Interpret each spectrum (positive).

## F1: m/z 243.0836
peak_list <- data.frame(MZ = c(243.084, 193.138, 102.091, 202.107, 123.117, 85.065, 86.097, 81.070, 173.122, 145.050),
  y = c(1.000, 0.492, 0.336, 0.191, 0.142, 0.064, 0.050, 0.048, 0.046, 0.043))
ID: Fragments with one fitting formula: 145.050 C6H9O4+, 85.065 C5H9O+, 81.070 C6H9+. Retention time: 1.1 min.

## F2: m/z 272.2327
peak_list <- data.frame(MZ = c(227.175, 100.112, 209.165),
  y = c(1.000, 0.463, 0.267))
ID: Ranked ion formulas (unconfirmed): C14H30N3O2+ 0.86. If right, neutral C14H29N3O2, [M+H]+. If C14H30N3O2+: fragment formulas: 227.175 C12H23N2O2+, 209.165 C12H21N2O+, 100.112 C6H14N+. Losses from the precursor: C2H7N to 227.175. Retention time: 1.2 min.

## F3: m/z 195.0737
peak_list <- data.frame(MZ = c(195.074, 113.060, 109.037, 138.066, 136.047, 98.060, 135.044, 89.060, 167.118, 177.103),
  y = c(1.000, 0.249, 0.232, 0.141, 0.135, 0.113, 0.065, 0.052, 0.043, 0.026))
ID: Ion formula probably C7H12N2NaO3+. This ion alone may not settle the call. Retention time: 1.4 min.
Peaks:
89.060 = C4H9O2+
98.060 = C5H8NO+
109.037 = C3H6N2NaO+
113.060 = C6H9O2+
195.074 = C7H12N2NaO3+ precursor

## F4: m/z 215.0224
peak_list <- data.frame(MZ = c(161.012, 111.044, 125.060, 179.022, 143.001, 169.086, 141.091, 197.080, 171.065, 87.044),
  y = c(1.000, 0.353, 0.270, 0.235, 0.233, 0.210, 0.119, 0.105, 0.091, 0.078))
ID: Fragments with one fitting formula: 111.044 C6H7O2+, 87.044 C4H7O2+. Retention time: 1.5 min.

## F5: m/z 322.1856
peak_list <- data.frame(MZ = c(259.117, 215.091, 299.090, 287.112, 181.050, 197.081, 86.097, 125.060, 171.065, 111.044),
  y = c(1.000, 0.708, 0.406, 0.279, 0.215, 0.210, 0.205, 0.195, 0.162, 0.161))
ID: Ion formula C14H28NO7+; adduct and structure open. This scan alone may not settle the call. Retention time: 1.6 min.

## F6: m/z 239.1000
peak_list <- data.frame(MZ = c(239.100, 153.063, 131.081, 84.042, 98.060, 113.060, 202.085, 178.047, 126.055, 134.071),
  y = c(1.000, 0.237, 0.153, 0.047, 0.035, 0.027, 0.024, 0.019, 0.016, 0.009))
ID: Ion C9H16N2NaO4+, likely [M+Na]+ of C9H16N2O4; structure open. Retention time: 1.6 min.
Chance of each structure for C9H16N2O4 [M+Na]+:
H-thr-pro-oh, CC(O)C(N)C(=O)N1CCCC1C(=O)O 12%
other 88%
Peaks:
84.042 = C2H7NNaO+
98.060 = C5H8NO+
113.060 = C6H9O2+
126.055 = C6H8NO2+
131.081 = C5H11N2O2+
153.063 = C5H10N2NaO2+
178.047 = C7H9NNaO3+
239.100 = C9H16N2NaO4+ precursor

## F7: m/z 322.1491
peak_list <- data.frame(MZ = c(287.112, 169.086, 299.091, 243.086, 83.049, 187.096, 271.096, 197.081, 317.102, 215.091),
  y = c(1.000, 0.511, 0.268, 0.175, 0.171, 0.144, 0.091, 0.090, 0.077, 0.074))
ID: Losses from the precursor: H2O + NH3 to 287.112. Fragments with one fitting formula: 83.049 C5H7O+. Retention time: 1.9 min.

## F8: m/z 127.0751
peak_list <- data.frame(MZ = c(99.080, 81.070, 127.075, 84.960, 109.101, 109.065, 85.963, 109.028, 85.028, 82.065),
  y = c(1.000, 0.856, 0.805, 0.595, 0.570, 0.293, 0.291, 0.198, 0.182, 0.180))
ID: Ion C7H11O2+, likely [M+H]+ of C7H10O2; structure open. Retention time: 1.9 min.
Chance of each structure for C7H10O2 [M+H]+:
3,4-Dimethyl-1,2-cyclopentanedione, CC1CC(=O)C(=O)C1C 5%
4-hydroxy-2,3-dimethylcyclopent-3-en-1-one, CC1=C(O)CC(=O)C1C 5%
3-Methyl-1,2-cyclohexanedione, CC1CCCC(=O)C1=O 5%
other 85%
Peaks:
81.070 = C6H9+
85.028 = C4H5O2+
99.080 = C6H11O+
109.065 = C7H9O+
127.075 = C7H11O2+ precursor

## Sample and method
Organism: Homo sapiens
MS platform: Q Exactive
Run details: clinical group: no disease reported; extract: methanol-water (1:1); method: C18 reverse phase, ESI positive, Q Exactive; material: tooth powder
Dataset: phase2 1000 teeth
